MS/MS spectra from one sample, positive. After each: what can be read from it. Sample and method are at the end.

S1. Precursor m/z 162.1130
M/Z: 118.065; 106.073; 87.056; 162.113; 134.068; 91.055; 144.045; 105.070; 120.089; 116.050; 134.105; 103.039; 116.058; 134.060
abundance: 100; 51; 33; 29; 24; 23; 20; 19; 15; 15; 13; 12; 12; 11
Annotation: Ion formula C7H16NO3+; adduct and structure open. A better scan would help confirm this. Some main peaks are unassigned, so the spectrum may be mixed. RT 3.7 min.

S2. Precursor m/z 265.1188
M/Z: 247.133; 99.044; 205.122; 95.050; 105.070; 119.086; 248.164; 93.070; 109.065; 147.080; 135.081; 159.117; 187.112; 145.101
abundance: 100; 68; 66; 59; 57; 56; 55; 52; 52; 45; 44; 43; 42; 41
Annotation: Ion formula C13H17N2O4+; adduct and structure open. Likely class: Carboxylic acids and derivatives. A better scan would help confirm this. RT 3.7 min.
Peaks: 159.117 C12H15+; 147.080 C10H11O+; 145.101 C11H13+; 135.081 C9H11O+; 119.086 C9H11+; 109.065 C7H9O+; 105.070 C8H9+; 99.044 C5H7O2+; 95.050 C6H7O+; 93.070 C7H9+

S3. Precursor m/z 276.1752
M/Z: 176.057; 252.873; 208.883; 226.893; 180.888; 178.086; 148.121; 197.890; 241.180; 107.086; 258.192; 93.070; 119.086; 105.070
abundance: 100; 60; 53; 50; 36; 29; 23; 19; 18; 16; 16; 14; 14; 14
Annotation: By mass alone: 119.086 C9H11+, 105.070 C8H9+, 93.070 C7H9+. Formula: undetermined. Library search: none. RT 3.7 min.

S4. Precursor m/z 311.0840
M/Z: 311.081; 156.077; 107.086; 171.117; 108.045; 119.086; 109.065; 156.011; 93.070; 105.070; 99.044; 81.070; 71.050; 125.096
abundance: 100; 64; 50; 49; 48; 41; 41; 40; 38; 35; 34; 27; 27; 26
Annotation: [M+H]+ of C12H14N4O4S; a weak lead is Sulfadimethoxine, COc1cc(NS(=O)(=O)c2ccc(N)cc2)nc(OC)n1 or something close to it. A better scan would help confirm this. RT 3.7 min.
Peaks: 311.081 C12H15N4O4S+ (precursor); 156.077 C6H10N3O2+; 156.011 C6H6NO2S+; 125.096 C8H13O+; 119.086 C9H11+; 109.065 C7H9O+; 108.045 C6H6NO+; 107.086 C8H11+; 105.070 C8H9+; 99.044 C5H7O2+; 93.070 C7H9+; 81.070 C6H9+; 71.050 C4H7O+
Ranked candidates for C12H14N4O4S [M+H]+: Sulfadimethoxine, COc1cc(NS(=O)(=O)c2ccc(N)cc2)nc(OC)n1: 27%; Sulfadoxine, COc1ncnc(NS(=O)(=O)c2ccc(N)cc2)c1OC: 6%; sulphamoprine, COc1cc(OC)nc(NS(=O)(=O)c2ccc(N)cc2)n1: 4%; not listed: 63%

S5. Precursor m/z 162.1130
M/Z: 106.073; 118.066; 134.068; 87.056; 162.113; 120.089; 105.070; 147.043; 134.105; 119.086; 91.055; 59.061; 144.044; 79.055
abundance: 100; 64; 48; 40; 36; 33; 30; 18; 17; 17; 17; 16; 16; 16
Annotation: Ion formula C7H16NO3+; adduct and structure open. A better scan would help confirm this. Some main peaks are unassigned, so the spectrum may be mixed. RT 3.7 min.

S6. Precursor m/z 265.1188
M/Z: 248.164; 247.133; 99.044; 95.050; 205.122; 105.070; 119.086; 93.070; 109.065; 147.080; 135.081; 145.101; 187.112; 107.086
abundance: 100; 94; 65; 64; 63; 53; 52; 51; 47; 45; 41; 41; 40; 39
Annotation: Ion formula C13H17N2O4+; adduct and structure open. Likely class: Carboxylic acids and derivatives. A better scan would help confirm this. RT 3.7 min.
Peaks: 147.080 C10H11O+; 145.101 C11H13+; 135.081 C9H11O+; 119.086 C9H11+; 109.065 C7H9O+; 107.086 C8H11+; 105.070 C8H9+; 99.044 C5H7O2+; 95.050 C6H7O+; 93.070 C7H9+

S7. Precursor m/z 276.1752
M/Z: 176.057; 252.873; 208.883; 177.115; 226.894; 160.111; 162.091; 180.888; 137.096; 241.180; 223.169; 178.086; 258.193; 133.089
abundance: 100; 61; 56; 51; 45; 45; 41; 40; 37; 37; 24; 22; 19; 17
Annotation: Formula: undetermined. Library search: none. RT 3.7 min.

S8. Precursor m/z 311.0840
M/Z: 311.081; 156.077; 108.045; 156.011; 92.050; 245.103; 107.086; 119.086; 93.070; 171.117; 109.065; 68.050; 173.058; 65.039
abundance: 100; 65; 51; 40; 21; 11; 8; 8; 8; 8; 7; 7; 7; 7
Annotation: [M+H]+ of C12H14N4O4S; probably Sulfadimethoxine, COc1cc(NS(=O)(=O)c2ccc(N)cc2)nc(OC)n1 or a near isomer. RT 3.7 min.
Peaks: 311.081 C12H15N4O4S+ (precursor); 245.103 C12H13N4O2+ (loss of H2O2S); 173.058 C9H7N3O+•; 156.077 C6H10N3O2+; 156.011 C6H6NO2S+; 119.086 C9H11+; 109.065 C7H9O+; 108.045 C6H6NO+; 107.086 C8H11+; 93.070 C7H9+; 92.050 C6H6N+; 68.050 C4H6N+; 65.039 C5H5+
Ranked candidates for C12H14N4O4S [M+H]+: Sulfadimethoxine, COc1cc(NS(=O)(=O)c2ccc(N)cc2)nc(OC)n1: 37%; Sulfadoxine, COc1ncnc(NS(=O)(=O)c2ccc(N)cc2)c1OC: 11%; sulphamoprine, COc1cc(OC)nc(NS(=O)(=O)c2ccc(N)cc2)n1: 4%; not listed: 48%

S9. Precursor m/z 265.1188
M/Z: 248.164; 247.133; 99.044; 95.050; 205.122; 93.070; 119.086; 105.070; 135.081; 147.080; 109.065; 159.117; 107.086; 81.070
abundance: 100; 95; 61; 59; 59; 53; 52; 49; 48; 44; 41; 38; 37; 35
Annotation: Ion formula C13H17N2O4+; adduct and structure open. A better scan would help confirm this. RT 3.8 min.
Peaks: 159.117 C12H15+; 147.080 C10H11O+; 135.081 C9H11O+; 119.086 C9H11+; 109.065 C7H9O+; 107.086 C8H11+; 105.070 C8H9+; 99.044 C5H7O2+; 95.050 C6H7O+; 93.070 C7H9+; 81.070 C6H9+

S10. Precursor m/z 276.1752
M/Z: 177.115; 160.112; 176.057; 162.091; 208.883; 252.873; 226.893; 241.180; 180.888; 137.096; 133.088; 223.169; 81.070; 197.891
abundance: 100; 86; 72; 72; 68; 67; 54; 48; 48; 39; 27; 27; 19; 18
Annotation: Best ion formula, uncertain: C20H22N+. This spectrum alone may not be enough to confirm it. RT 3.8 min.

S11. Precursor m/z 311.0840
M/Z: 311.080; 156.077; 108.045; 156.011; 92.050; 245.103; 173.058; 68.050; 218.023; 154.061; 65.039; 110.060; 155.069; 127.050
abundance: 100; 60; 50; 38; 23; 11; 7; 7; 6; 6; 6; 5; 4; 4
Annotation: [M+H]+ of C12H14N4O4S; probably Sulfadimethoxine, COc1cc(NS(=O)(=O)c2ccc(N)cc2)nc(OC)n1 or a near isomer. RT 3.8 min.
Peaks: 311.080 C12H15N4O4S+ (precursor); 245.103 C12H13N4O2+ (loss of H2O2S); 218.023 C6H8N3O4S+ (loss of C6H7N); 173.058 C9H7N3O+•; 156.077 C6H10N3O2+; 156.011 C6H6NO2S+; 154.061 C6H8N3O2+; 127.050 C5H7N2O2+; 110.060 C6H8NO+; 108.045 C6H6NO+; 92.050 C6H6N+; 68.050 C4H6N+; 65.039 C5H5+
Ranked candidates for C12H14N4O4S [M+H]+: Sulfadimethoxine, COc1cc(NS(=O)(=O)c2ccc(N)cc2)nc(OC)n1: 37%; Sulfadoxine, COc1ncnc(NS(=O)(=O)c2ccc(N)cc2)c1OC: 11%; sulphamoprine, COc1cc(OC)nc(NS(=O)(=O)c2ccc(N)cc2)n1: 4%; not listed: 48%

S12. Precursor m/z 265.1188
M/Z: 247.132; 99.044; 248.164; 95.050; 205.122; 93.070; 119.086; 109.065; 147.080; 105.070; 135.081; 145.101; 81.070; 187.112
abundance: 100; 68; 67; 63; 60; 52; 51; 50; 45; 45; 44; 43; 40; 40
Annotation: Ion formula C13H17N2O4+; adduct and structure open. Likely class: Carboxylic acids and derivatives. A better scan would help confirm this. RT 3.8 min.
Peaks: 147.080 C10H11O+; 145.101 C11H13+; 135.081 C9H11O+; 119.086 C9H11+; 109.065 C7H9O+; 105.070 C8H9+; 99.044 C5H7O2+; 95.050 C6H7O+; 93.070 C7H9+; 81.070 C6H9+

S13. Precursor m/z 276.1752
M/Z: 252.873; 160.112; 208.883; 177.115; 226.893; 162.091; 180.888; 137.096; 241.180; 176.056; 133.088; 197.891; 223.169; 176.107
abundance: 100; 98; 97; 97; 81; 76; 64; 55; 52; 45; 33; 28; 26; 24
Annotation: Formula: undetermined. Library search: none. RT 3.8 min.

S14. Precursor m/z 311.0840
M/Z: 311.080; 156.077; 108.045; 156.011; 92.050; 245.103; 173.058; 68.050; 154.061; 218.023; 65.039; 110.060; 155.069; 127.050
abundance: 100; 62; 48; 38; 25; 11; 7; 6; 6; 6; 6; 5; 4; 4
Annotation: [M+H]+ of C12H14N4O4S; probably Sulfadimethoxine, COc1cc(NS(=O)(=O)c2ccc(N)cc2)nc(OC)n1 or a near isomer. RT 3.8 min.
Peaks: 311.080 C12H15N4O4S+ (precursor); 245.103 C12H13N4O2+ (loss of H2O2S); 218.023 C6H8N3O4S+ (loss of C6H7N); 173.058 C9H7N3O+•; 156.077 C6H10N3O2+; 156.011 C6H6NO2S+; 154.061 C6H8N3O2+; 127.050 C5H7N2O2+; 110.060 C6H8NO+; 108.045 C6H6NO+; 92.050 C6H6N+; 68.050 C4H6N+; 65.039 C5H5+
Ranked candidates for C12H14N4O4S [M+H]+: Sulfadimethoxine, COc1cc(NS(=O)(=O)c2ccc(N)cc2)nc(OC)n1: 37%; Sulfadoxine, COc1ncnc(NS(=O)(=O)c2ccc(N)cc2)c1OC: 11%; sulphamoprine, COc1cc(OC)nc(NS(=O)(=O)c2ccc(N)cc2)n1: 4%; not listed: 48%

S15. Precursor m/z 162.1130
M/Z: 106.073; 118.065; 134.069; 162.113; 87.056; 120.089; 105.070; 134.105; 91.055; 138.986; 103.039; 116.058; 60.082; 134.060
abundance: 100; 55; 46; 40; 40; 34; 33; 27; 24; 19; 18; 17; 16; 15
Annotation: Ion formula C7H16NO3+; adduct and structure open. A better scan would help confirm this. Some main peaks are unassigned, so the spectrum may be mixed. RT 3.8 min.

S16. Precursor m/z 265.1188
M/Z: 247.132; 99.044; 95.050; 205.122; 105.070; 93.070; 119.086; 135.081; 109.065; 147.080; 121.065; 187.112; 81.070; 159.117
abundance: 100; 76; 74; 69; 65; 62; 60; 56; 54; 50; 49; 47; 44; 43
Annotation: Ion formula C13H17N2O4+; adduct and structure open. Likely class: Carboxylic acids and derivatives. A better scan would help confirm this. RT 3.8 min.
Peaks: 159.117 C12H15+; 147.080 C10H11O+; 135.081 C9H11O+; 121.065 C8H9O+; 119.086 C9H11+; 109.065 C7H9O+; 105.070 C8H9+; 99.044 C5H7O2+; 95.050 C6H7O+; 93.070 C7H9+; 81.070 C6H9+

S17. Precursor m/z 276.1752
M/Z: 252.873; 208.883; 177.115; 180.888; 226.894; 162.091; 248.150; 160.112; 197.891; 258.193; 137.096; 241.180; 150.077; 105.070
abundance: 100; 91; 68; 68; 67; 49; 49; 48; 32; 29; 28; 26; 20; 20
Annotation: By mass alone: 105.070 C8H9+. Formula: undetermined. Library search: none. RT 3.8 min.

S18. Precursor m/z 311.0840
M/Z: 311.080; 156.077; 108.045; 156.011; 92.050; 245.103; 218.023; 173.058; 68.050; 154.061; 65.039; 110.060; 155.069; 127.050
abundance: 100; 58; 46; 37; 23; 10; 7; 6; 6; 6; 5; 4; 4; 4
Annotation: [M+H]+ of C12H14N4O4S; probably Sulfadimethoxine, COc1cc(NS(=O)(=O)c2ccc(N)cc2)nc(OC)n1 or a near isomer. RT 3.8 min.
Peaks: 311.080 C12H15N4O4S+ (precursor); 245.103 C12H13N4O2+ (loss of H2O2S); 218.023 C6H8N3O4S+ (loss of C6H7N); 173.058 C9H7N3O+•; 156.077 C6H10N3O2+; 156.011 C6H6NO2S+; 154.061 C6H8N3O2+; 127.050 C5H7N2O2+; 110.060 C6H8NO+; 108.045 C6H6NO+; 92.050 C6H6N+; 68.050 C4H6N+; 65.039 C5H5+
Ranked candidates for C12H14N4O4S [M+H]+: Sulfadimethoxine, COc1cc(NS(=O)(=O)c2ccc(N)cc2)nc(OC)n1: 37%; Sulfadoxine, COc1ncnc(NS(=O)(=O)c2ccc(N)cc2)c1OC: 11%; sulphamoprine, COc1cc(OC)nc(NS(=O)(=O)c2ccc(N)cc2)n1: 4%; not listed: 48%

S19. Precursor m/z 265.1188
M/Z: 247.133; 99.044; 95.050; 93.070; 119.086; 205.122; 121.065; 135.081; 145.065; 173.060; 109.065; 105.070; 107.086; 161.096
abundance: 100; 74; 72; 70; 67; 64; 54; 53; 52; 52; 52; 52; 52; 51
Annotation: Ion formula C13H17N2O4+; adduct and structure open. A better scan would help confirm this. RT 3.8 min.
Peaks: 173.060 C11H9O2+ (loss of C2H8N2O2); 161.096 C11H13O+; 145.065 C10H9O+; 135.081 C9H11O+; 121.065 C8H9O+; 119.086 C9H11+; 109.065 C7H9O+; 107.086 C8H11+; 105.070 C8H9+; 99.044 C5H7O2+; 95.050 C6H7O+; 93.070 C7H9+

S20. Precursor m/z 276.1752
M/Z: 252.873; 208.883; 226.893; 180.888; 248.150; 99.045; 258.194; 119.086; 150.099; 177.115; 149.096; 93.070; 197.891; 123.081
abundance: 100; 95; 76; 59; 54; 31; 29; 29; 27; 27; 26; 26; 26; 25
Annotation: By mass alone: 119.086 C9H11+, 93.070 C7H9+. Formula: undetermined. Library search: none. RT 3.8 min.

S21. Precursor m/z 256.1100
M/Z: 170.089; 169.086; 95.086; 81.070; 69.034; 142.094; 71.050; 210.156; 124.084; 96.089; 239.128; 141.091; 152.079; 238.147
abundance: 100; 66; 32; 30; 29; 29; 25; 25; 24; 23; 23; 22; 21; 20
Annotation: By mass alone: 95.086 C7H11+, 81.070 C6H9+, 71.050 C4H7O+, 69.034 C4H5O+. Formula: undetermined. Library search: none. RT 3.8 min.

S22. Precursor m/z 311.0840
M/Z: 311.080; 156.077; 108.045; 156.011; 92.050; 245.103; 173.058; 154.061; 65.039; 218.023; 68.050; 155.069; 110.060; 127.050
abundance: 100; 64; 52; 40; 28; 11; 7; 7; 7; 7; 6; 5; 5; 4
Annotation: [M+H]+ of C12H14N4O4S; probably Sulfadimethoxine, COc1cc(NS(=O)(=O)c2ccc(N)cc2)nc(OC)n1 or a near isomer. RT 3.8 min.
Peaks: 311.080 C12H15N4O4S+ (precursor); 245.103 C12H13N4O2+ (loss of H2O2S); 218.023 C6H8N3O4S+ (loss of C6H7N); 173.058 C9H7N3O+•; 156.077 C6H10N3O2+; 156.011 C6H6NO2S+; 154.061 C6H8N3O2+; 127.050 C5H7N2O2+; 110.060 C6H8NO+; 108.045 C6H6NO+; 92.050 C6H6N+; 68.050 C4H6N+; 65.039 C5H5+
Ranked candidates for C12H14N4O4S [M+H]+: Sulfadimethoxine, COc1cc(NS(=O)(=O)c2ccc(N)cc2)nc(OC)n1: 37%; Sulfadoxine, COc1ncnc(NS(=O)(=O)c2ccc(N)cc2)c1OC: 11%; sulphamoprine, COc1cc(OC)nc(NS(=O)(=O)c2ccc(N)cc2)n1: 4%; not listed: 48%

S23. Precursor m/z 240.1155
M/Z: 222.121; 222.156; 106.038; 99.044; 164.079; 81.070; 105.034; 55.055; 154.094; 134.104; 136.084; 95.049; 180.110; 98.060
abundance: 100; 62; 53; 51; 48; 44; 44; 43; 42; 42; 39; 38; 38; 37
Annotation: By mass alone: 81.070 C6H9+, 55.055 C4H7+. Formula: undetermined. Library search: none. RT 3.8 min.

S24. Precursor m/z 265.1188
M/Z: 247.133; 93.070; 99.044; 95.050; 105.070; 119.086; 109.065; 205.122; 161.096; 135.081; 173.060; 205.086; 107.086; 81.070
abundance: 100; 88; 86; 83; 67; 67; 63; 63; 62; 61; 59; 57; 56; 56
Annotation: Ion formula C13H17N2O4+; adduct and structure open. Likely class: Carboxylic acids and derivatives. A better scan would help confirm this. RT 3.8 min.
Peaks: 205.086 C12H13O3+ (loss of CH4N2O); 173.060 C11H9O2+ (loss of C2H8N2O2); 161.096 C11H13O+; 135.081 C9H11O+; 119.086 C9H11+; 109.065 C7H9O+; 107.086 C8H11+; 105.070 C8H9+; 99.044 C5H7O2+; 95.050 C6H7O+; 93.070 C7H9+; 81.070 C6H9+

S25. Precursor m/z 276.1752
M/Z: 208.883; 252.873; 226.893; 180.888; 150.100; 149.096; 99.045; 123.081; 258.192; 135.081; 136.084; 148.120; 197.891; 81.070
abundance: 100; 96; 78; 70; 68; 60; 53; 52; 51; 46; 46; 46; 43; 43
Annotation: Best ion formula, uncertain: C20H22N+. This spectrum alone may not be enough to confirm it. Some main peaks are unassigned, so the spectrum may be mixed. RT 3.8 min.

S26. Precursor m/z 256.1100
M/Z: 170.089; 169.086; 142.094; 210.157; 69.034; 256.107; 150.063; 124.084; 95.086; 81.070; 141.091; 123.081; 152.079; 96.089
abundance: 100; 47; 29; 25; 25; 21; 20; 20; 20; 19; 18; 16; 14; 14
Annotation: By mass alone: 95.086 C7H11+, 81.070 C6H9+, 69.034 C4H5O+. Formula: undetermined. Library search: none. RT 3.8 min.

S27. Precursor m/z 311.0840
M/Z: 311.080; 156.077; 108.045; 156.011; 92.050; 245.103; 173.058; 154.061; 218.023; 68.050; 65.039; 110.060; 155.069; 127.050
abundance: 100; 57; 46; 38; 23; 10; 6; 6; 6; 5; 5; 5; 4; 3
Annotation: [M+H]+ of C12H14N4O4S; probably Sulfadimethoxine, COc1cc(NS(=O)(=O)c2ccc(N)cc2)nc(OC)n1 or a near isomer. RT 3.8 min.
Peaks: 311.080 C12H15N4O4S+ (precursor); 245.103 C12H13N4O2+ (loss of H2O2S); 218.023 C6H8N3O4S+ (loss of C6H7N); 173.058 C9H7N3O+•; 156.077 C6H10N3O2+; 156.011 C6H6NO2S+; 154.061 C6H8N3O2+; 127.050 C5H7N2O2+; 110.060 C6H8NO+; 108.045 C6H6NO+; 92.050 C6H6N+; 68.050 C4H6N+; 65.039 C5H5+
Ranked candidates for C12H14N4O4S [M+H]+: Sulfadimethoxine, COc1cc(NS(=O)(=O)c2ccc(N)cc2)nc(OC)n1: 37%; Sulfadoxine, COc1ncnc(NS(=O)(=O)c2ccc(N)cc2)c1OC: 11%; sulphamoprine, COc1cc(OC)nc(NS(=O)(=O)c2ccc(N)cc2)n1: 4%; not listed: 48%

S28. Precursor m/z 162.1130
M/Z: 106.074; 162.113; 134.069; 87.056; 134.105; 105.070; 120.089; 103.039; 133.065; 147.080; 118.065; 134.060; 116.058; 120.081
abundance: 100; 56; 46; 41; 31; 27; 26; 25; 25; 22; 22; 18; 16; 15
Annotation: Ion formula C7H16NO3+; adduct and structure open. A better scan would help confirm this. RT 3.8 min.

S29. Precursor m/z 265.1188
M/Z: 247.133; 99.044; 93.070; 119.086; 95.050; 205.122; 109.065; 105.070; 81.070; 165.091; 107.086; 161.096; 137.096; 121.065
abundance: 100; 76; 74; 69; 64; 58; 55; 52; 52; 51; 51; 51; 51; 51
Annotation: Ion formula C13H17N2O4+; adduct and structure open. Likely class: Carboxylic acids and derivatives. A better scan would help confirm this. RT 3.8 min.
Peaks: 165.091 C10H13O2+; 161.096 C11H13O+; 137.096 C9H13O+; 121.065 C8H9O+; 119.086 C9H11+; 109.065 C7H9O+; 107.086 C8H11+; 105.070 C8H9+; 99.044 C5H7O2+; 95.050 C6H7O+; 93.070 C7H9+; 81.070 C6H9+

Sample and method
Source given for the study: chemicals
Instrument: Q Exactive Plus
Preparation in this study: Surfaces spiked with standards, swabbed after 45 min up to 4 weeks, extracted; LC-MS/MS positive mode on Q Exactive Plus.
Run details: dose: 0.001 uM; time: 45 min; setting: Metal surface; material: hydroxybupropion
Dataset: Swabbing Project Massive Documents data
Keywords: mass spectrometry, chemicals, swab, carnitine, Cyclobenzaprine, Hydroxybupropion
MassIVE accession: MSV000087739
